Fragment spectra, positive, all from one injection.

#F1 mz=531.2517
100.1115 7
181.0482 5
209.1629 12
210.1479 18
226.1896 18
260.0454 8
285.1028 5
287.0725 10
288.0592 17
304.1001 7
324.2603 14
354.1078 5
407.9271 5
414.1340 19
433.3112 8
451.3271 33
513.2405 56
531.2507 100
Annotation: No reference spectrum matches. No confident formula. Neutral losses: H2O to 513.2405. Fragments with one fitting formula: 100.1115 C6H14N+. Eluted at 4.9 min.

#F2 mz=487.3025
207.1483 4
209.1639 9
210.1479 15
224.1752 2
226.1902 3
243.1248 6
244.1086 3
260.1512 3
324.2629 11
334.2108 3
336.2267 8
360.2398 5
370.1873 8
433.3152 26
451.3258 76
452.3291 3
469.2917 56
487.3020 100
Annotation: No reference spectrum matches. Candidate ion formulas, none certain: C24H44ClN4O4+ (score 0.14, explains 95%). Neutral losses: H2O to 469.2917, HCl to 451.3258. Eluted at 4.5 min.

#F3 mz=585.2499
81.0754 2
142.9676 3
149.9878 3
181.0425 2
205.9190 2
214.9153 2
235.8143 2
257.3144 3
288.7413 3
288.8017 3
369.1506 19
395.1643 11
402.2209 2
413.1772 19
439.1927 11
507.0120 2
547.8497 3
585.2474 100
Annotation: C26H42NaO13+; most likely C26H42O13 as [M+Na]+. No structure assigned. This scan alone may not settle the call. Estimated probability 0.92. Eluted at 7.1 min.
Assigned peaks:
  585.2474 = precursor
  439.1927 = C20H32NaO9+
  413.1772 = C18H30NaO9+
  369.1506 = C16H26NaO8+

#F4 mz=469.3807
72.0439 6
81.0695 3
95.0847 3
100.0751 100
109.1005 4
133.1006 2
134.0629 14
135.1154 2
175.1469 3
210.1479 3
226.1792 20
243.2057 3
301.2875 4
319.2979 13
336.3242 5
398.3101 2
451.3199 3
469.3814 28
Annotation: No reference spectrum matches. Candidate ion formulas, none certain: C27H53N2O2S+ (score 0.21, explains 82%). Fragments with one fitting formula: 100.0751 C5H10NO+, 72.0439 C3H6NO+. Eluted at 9.0 min.

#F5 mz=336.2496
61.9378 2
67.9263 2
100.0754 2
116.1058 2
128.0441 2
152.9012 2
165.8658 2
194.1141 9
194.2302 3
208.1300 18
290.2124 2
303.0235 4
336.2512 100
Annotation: Best ion formula, uncertain: C18H35NNaO3+. This scan alone may not settle the call. Estimated probability 0.75. Eluted at 8.4 min.
Assigned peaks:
  336.2512 = precursor
  208.1300 = C10H19NNaO2+
  194.1141 = C9H17NNaO2+
  116.1058 = C6H14NO+
  100.0754 = C5H10NO+

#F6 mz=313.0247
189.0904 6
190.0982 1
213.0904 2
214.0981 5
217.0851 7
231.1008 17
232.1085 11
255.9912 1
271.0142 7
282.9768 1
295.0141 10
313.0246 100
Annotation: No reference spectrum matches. No confident formula. Neutral losses: H2O to 295.0141, C2H2O to 271.0142. Eluted at 9.4 min.

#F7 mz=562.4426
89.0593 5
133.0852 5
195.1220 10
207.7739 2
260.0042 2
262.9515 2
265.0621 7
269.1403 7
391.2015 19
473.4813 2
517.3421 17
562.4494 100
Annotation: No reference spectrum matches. No confident formula. Fragments with one fitting formula: 133.0852 C6H13O3+, 89.0593 C4H9O2+. Commonly read as 133.0852 (polyethylene glycol unit), 89.0593 (polyethylene glycol unit), though other structures fit. Eluted at 11.9 min.

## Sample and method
Source given for the study: environmental samples
MS platform: LTQ Orbitrap Elite
Run details: material: sea spray aerosol on filter
Data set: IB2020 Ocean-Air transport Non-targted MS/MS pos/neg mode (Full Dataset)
